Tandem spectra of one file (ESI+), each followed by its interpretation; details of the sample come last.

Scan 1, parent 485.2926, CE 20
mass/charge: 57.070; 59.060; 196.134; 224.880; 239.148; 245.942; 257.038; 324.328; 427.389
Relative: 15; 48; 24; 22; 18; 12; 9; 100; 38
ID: Fragments with one fitting formula: 59.060 C2H7N2+, 57.070 C4H9+. RT = 14.2 min

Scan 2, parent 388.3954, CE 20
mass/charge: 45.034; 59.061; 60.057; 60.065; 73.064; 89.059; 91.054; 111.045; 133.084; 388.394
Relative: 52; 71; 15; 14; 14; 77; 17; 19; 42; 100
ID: Fragments with one fitting formula: 89.059 C4H9O2+, 59.061 C2H7N2+, 45.034 C2H5O+. The spectrum may be mixed. RT = 14.7 min

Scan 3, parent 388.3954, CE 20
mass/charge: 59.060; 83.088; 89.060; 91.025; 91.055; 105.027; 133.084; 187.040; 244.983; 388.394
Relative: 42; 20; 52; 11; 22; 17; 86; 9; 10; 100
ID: Fragments with one fitting formula: 89.060 C4H9O2+, 59.060 C2H7N2+. The spectrum may be mixed. RT = 15.8 min

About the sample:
Source given for the study: Mesocricetus auratus
Mass spectrometer: Agilent 6545 QTOF
This injection: chromatography: Reversed phase; Agilent InfinityLab Poroshell 120 EC-C18 (100 x 3mm,2.7um); material: Brain
Study: Advanced Lipidomics Using UHPLC-ESI-QTOF-MS/MS Reveals Novel Lipids in Hibernating Syrian Hamsters
